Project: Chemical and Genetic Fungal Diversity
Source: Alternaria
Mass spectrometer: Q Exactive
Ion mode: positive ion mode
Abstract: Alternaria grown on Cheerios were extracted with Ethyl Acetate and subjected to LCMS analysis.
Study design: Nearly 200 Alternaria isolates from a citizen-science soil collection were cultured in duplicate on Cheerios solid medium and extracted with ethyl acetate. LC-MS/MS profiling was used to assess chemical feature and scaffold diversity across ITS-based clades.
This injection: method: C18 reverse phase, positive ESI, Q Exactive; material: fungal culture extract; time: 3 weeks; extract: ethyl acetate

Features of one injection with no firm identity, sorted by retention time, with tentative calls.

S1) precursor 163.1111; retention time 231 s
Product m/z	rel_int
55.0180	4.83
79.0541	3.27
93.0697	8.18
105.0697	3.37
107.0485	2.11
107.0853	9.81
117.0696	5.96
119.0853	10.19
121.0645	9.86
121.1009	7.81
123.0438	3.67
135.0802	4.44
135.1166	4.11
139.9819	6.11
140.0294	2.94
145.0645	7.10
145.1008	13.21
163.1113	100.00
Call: Neutral losses: H2O to 145.1008, C2H4 to 135.0802, C3H6 to 121.0645, C2H6O to 117.0696. Candidate ion formulas, none certain: C11H15O+ (score 0.95, explains 78%). If C11H15O+: assigned ions: 145.1008 C11H13+, 135.1166 C10H15+, 135.0802 C9H11O+, 121.0645 C8H9O+, 119.0853 C9H11+, 117.0696 C9H9+, 107.0853 C8H11+, 107.0485 C7H7O+, 105.0697 C8H9+, 93.0697 C7H9+, 79.0541 C6H7+, 55.0180 C3H3O+.

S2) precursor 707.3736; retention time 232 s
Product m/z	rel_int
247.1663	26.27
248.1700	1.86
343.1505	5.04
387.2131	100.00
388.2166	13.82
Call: Candidate ion formulas, none certain: C39H56NaO10+ (score 0.12, explains 94%).

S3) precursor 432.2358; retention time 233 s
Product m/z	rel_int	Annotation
74.0599	39.67	C3H8NO+
102.0548	41.53	C4H8NO2+
120.0653	90.48	C4H10NO3+
135.0438	33.62	C8H7O2+
159.1165	14.48	C12H15+
195.1165	21.34	C15H15+
209.1321	12.56	C16H17+
213.1269	18.58	C15H17O+
249.1633	22.41	C19H21+
251.1788	24.61	C19H23+
267.1738	42.48	C19H23O+
269.1895	33.18	C19H25O+
287.1999	100.00	C19H27O2+
288.2032	13.71
295.1685	29.10	C20H23O2+
313.1791	13.95	C20H25O3+
414.2266	26.83	C24H32NO5+ (H2O lost)
432.2378	40.36	C24H34NO6+ (precursor)
Call: Ion formula probably C24H34NO6+.

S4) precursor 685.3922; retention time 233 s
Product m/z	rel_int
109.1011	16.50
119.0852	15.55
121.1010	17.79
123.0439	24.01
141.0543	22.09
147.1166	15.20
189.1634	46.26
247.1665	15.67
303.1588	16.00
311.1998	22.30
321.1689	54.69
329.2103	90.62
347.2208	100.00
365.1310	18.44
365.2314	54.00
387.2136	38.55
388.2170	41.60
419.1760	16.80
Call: Fragments with one fitting formula: 147.1166 C11H15+, 141.0543 C7H9O3+, 123.0439 C7H7O2+, 119.0852 C9H11+, 109.1011 C8H13+.

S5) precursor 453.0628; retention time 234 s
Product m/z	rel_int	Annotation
86.0598	8.75
286.0618	11.84	C19H10O3+•
287.0696	88.92	C19H11O3+
288.0744	17.07
314.0567	7.15
315.0644	58.20	C20H11O4+
316.0710	35.21
317.0758	4.19
333.0753	13.06	C20H13O5+
343.0415	10.39	C21H11O3S+
371.0361	32.47
389.0467	8.34	C22H13O5S+ (CH2O2 + H2O lost)
399.0310	12.68
417.0415	7.58	C23H13O6S+ (2 H2O lost)
435.0521	100.00	C23H15O7S+ (H2O lost)
435.1973	4.08
436.0554	15.66
453.0638	9.81	C23H17O8S+ (precursor)
Call: C23H17O8S+; most likely C23H16O8S as [M+H]+. No structure assigned.

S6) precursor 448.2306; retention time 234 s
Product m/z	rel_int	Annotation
74.0599	19.04	C3H8NO+
100.0391	13.50	C4H6NO2+
102.0548	22.92	C4H8NO2+
120.0657	47.80	C4H10NO3+
120.0805	100.00	C8H10N+
121.0838	10.69
144.0653	19.23	C6H10NO3+
177.1272	12.10	C12H17O+
223.1078	22.13
223.1476	30.69	C17H19+
247.1475	14.31
265.1581	21.78	C19H21O+
283.1686	20.50	C19H23O2+
329.1738	15.04	C20H25O4+
392.0655	35.84
412.2110	14.14	C24H30NO5+ (2 H2O lost)
430.2213	64.99	C24H32NO6+ (H2O lost)
448.2324	41.87	C24H34NO7+ (precursor)
Call: Ion formula C24H34NO7+; adduct and structure open. A better scan would help confirm this.

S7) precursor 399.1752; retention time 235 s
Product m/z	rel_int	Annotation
81.0697	3.14	C6H9+
95.0854	3.97	C7H11+
99.0803	3.45	C6H11O+
145.1010	3.51	C11H13+
159.1166	2.84	C12H15+
163.0363	4.60	C7H8NaO3+
198.1122	2.92
214.0860	3.81
223.1077	5.46
240.1359	5.16	C13H20O4+•
241.1194	17.64	C14H18NaO2+
259.1301	15.47	C14H20NaO3+
337.1591	19.06
345.2044	3.25
381.1257	4.31
381.1676	22.42	C21H26NaO5+ (H2O lost)
382.1709	3.27
399.1773	100.00	C21H28NaO6+ (precursor)
Call: Ion formula probably C21H28NaO6+.

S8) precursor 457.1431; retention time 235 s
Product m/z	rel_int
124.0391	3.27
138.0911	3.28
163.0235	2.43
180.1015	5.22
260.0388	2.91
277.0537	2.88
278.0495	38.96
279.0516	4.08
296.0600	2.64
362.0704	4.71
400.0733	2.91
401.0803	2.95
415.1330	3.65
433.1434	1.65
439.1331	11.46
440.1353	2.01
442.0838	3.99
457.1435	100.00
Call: Neutral losses: H2O to 439.1331. Fragments with one fitting formula: 138.0911 C8H12NO+, 124.0391 C6H6NO2+. Candidate ion formulas, none certain: C19H25N2O11+ (score 0.35, explains 80%).

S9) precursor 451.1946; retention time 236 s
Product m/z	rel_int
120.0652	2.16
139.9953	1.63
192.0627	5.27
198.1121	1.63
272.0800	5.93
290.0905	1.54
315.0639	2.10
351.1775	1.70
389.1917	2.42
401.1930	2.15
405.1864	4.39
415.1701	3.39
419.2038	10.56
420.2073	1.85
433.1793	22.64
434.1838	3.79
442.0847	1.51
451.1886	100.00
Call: Fragments with one fitting formula: 120.0652 C4H10NO3+.

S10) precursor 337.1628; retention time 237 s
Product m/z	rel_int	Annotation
87.0439	40.21	C4H7O2+
99.0439	20.26	C5H7O2+
115.0388	17.55	C5H7O3+
119.0853	45.83	C9H11+
133.1009	38.23	C10H13+
161.0957	100.00	C11H13O+
175.1113	42.38	C12H15O+
177.1270	67.04	C12H17O+
179.1063	62.84	C11H15O2+
203.1062	22.33	C13H15O2+
241.1217	26.29	C16H17O2+ (C2H8O4 lost)
255.1374	28.56	C17H19O2+ (CH6O4 lost)
272.0800	24.44
273.1479	24.16	C17H21O3+ (CH2O2 + H2O lost)
283.1322	35.03	C18H19O3+ (3 H2O lost)
301.1427	49.98	C18H21O4+ (2 H2O lost)
319.1530	85.99	C18H23O5+ (H2O lost)
337.1620	25.29	C18H25O6+ (precursor)
Call: C18H25O6+; most likely C18H24O6 as [M+H]+. No structure assigned.
Possible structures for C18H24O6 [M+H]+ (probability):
Dihydrotetrodecamycin, CC1OC(=O)C2=C1OC1C(O)C3(O)CCCCC3C(C)(C2=O)C1C 5%
CC(CCC(=O)O)C1=CCC2(C)OC3=C(CC12)C(=O)C(O)CC3O (in silico) 3%
other 92%

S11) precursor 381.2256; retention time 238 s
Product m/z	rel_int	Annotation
81.0697	17.88	C6H9+
107.0853	20.94	C8H11+
109.1010	20.21	C8H13+
119.0853	19.82	C9H11+
123.0438	23.11	C7H7O2+
145.1008	37.30	C11H13+
151.0726	20.57
154.0494	46.14
159.1165	23.79	C12H15+
187.1477	32.30	C14H19+
201.0887	33.11
201.1633	22.50	C15H21+
205.1583	26.34	C14H21O+
210.1122	44.43
327.1940	26.39	C21H27O3+ (3 H2O lost)
341.1348	100.00
345.2046	43.14	C21H29O4+ (2 H2O lost)
363.2158	36.16	C21H31O5+ (H2O lost)
Call: C21H33O6+; most likely C21H32O6 as [M+H]+. No structure assigned.

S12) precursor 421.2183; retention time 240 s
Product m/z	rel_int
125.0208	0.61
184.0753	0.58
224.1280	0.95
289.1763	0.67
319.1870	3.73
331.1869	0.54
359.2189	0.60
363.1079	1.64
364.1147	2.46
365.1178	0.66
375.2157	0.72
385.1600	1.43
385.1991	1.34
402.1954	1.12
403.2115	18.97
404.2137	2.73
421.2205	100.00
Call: Ion formula probably C21H34NaO7+. A better scan would help confirm this.

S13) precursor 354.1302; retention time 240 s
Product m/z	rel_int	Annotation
153.0461	55.27	C9H10Cl+
159.0800	44.63	C11H11O+
161.0957	19.04	C11H13O+
177.0905	35.11	C11H13O2+
187.0749	67.38	C12H11O2+
191.0699	43.29	C11H11O3+
205.0854	94.19	C12H13O3+
215.0696	16.98	C10H14ClNO2+•
227.0464	45.12	C11H12ClO3+
233.0802	20.28
241.0620	63.77	C12H14ClO3+
251.0906	26.95
265.1059	29.25
269.0569	96.88	C13H14ClO4+ (CH11NO3 lost)
272.0673	100.00	C12H15ClNO4+ (C2H10O3 lost)
273.0688	47.58
301.0830	45.65	C14H18ClO5+ (2 H2O + NH3 lost)
319.0937	31.59	C14H20ClO6+ (H2O + NH3 lost)
Call: Ion formula probably C14H25ClNO7+.

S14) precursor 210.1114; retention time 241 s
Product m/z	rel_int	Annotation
112.0390	18.43	C5H6NO2+ (C6H10O lost)
113.0231	1.10
126.0547	1.67
126.0911	1.20
150.0547	4.37	C8H8NO2+ (C3H8O lost)
154.0495	100.00	C7H8NO3+ (C4H8 lost)
155.0530	3.88
164.0701	1.25
168.0651	11.19	C8H10NO3+ (C3H6 lost)
182.0809	2.85
210.1120	6.87	C11H16NO3+ (precursor)
Call: C11H16NO3+; most likely C11H15NO3 as [M+H]+. No structure assigned.

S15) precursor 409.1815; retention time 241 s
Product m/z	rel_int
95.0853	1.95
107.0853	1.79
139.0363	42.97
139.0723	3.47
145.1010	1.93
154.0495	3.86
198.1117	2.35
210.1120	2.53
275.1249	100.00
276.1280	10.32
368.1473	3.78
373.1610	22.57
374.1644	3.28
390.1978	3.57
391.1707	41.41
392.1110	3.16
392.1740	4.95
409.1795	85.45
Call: Neutral losses: H2O to 391.1707, 2 H2O to 373.1610.

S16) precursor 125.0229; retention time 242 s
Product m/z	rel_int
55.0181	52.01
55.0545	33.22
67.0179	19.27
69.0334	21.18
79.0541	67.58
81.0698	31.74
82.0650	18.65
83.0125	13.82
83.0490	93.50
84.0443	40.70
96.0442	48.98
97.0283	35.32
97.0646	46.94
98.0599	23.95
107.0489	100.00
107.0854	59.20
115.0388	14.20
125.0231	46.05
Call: Ion formula C6H5O3+; adduct and structure open. A better scan would help confirm this.

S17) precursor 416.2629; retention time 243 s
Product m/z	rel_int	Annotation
87.0439	16.17	C4H7O2+
109.1011	19.46	C8H13+
119.0854	22.45	C9H11+
121.1010	20.81
133.1009	17.74	C10H13+
145.1010	43.68	C11H13+
147.1166	20.73	C11H15+
159.1165	40.31	C12H15+
187.1478	65.82	C14H19+
201.1634	32.18	C15H21+
205.1585	36.89	C14H21O+
231.1738	21.48
247.1665	37.72
309.1844	16.86
327.1945	37.77	C21H27O3+ (H11NO4 lost)
345.2051	100.00	C21H29O4+ (H9NO3 lost)
363.2166	42.85	C21H31O5+ (2 H2O + NH3 lost)
399.1747	24.28
Call: C21H38NO7+; most likely C21H34O7 as [M+NH4]+. No structure assigned.

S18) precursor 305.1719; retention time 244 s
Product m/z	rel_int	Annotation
95.0490	0.57	C6H7O+
113.0595	10.86	C6H9O2+
114.0628	1.07
123.0438	0.57	C7H7O2+
145.1009	0.86	C11H13+
147.1165	1.64	C11H15+
159.1165	0.56	C12H15+
261.1820	10.50	C15H26NaO2+ (CO2 lost)
262.1851	1.12
269.1530	0.71
287.1641	1.29
305.1716	100.00	C16H26NaO4+ (precursor)
Call: Ion formula probably C16H26NaO4+.

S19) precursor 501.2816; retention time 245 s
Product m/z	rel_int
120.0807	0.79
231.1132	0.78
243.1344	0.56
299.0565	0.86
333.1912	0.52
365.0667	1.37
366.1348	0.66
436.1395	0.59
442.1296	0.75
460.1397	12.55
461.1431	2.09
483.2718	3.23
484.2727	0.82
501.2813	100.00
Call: Ion formula probably C27H42NaO7+. A better scan would help confirm this.

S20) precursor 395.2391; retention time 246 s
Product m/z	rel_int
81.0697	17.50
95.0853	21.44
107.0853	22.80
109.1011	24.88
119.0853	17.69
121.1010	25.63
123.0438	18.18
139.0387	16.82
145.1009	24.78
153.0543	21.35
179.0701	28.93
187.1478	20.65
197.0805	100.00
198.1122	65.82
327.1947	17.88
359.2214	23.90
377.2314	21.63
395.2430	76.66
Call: Fragments with one fitting formula: 153.0543 C8H9O3+, 145.1009 C11H13+, 139.0387 C7H7O3+, 123.0438 C7H7O2+, 119.0853 C9H11+, 109.1011 C8H13+, 107.0853 C8H11+, 95.0853 C7H11+, 81.0697 C6H9+.

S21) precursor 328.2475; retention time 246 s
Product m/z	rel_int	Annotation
81.0698	48.84	C6H9+
86.0963	96.65
95.0491	43.60	C6H7O+
95.0854	42.40	C7H11+
107.0854	41.58	C8H11+
109.1010	42.93	C8H13+
119.0854	31.96	C9H11+
123.0439	41.54	C7H7O2+
135.0915	31.59
145.1009	73.37	C11H13+
147.1167	32.20	C11H15+
159.1163	39.88	C12H15+
169.0970	62.54
187.1479	74.40
211.1440	100.00
309.1837	48.67
311.1988	35.67
328.2476	43.94	C18H34NO4+ (precursor)
Call: Ion formula probably C18H34NO4+.

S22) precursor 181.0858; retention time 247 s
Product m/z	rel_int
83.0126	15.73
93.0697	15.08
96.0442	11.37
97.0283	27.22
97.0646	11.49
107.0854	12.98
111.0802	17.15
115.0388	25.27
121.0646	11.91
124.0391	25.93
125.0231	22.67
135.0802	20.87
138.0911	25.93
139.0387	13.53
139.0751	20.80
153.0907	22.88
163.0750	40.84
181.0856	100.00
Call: Neutral losses: H2O to 163.0750, CO to 153.0907, CH2O2 to 135.0802, C4H8 to 125.0231. Fragments with one fitting formula: 139.0387 C7H7O3+, 135.0802 C9H11O+, 125.0231 C6H5O3+, 124.0391 C6H6NO2+, 121.0646 C8H9O+, 115.0388 C5H7O3+, 111.0802 C7H11O+, 107.0854 C8H11+, 97.0646 C6H9O+, 97.0283 C5H5O2+, 93.0697 C7H9+, 83.0126 C4H3O2+.

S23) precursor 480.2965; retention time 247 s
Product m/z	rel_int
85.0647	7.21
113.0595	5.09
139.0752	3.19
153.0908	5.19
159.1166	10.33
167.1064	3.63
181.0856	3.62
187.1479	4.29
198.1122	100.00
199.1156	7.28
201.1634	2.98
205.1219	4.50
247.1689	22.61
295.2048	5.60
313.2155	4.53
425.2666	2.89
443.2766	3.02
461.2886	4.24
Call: Fragments with one fitting formula: 159.1166 C12H15+, 113.0595 C6H9O2+, 85.0647 C5H9O+.

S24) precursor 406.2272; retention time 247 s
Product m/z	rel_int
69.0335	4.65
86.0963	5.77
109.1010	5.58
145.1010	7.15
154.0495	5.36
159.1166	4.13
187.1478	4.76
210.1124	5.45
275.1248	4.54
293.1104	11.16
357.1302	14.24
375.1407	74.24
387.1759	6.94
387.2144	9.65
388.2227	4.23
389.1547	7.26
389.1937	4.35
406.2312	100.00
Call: Ion formula probably C21H34NaO6+. The selected precursor is its M+1 isotope peak.

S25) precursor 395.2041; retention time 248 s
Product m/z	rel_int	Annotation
74.0963	37.26
81.0698	11.08	C6H9+
95.0854	13.50	C7H11+
107.0854	11.56	C8H11+
109.1011	14.38	C8H13+
119.0853	10.19	C9H11+
121.1010	11.92
123.0438	9.91	C7H7O2+
133.1010	10.90	C10H13+
137.0596	11.08	C8H9O2+
145.1009	12.23	C11H13+
151.0751	10.16	C9H11O2+
159.1166	12.20	C12H15+
179.0700	25.73	C10H11O3+
197.0806	100.00	C10H13O4+
198.1122	19.43
215.0903	12.66	C10H15O5+
377.2336	10.86
Call: Ion formula probably C21H31O7+. A better scan would help confirm this.
Possible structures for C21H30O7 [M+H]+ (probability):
Emerone C, Cc1oc(=O)c2c(c1C)OC1(C)C(C2)C(C)C(C)(O)OC1C(O)C(=O)C(C)C 21%
other 79%
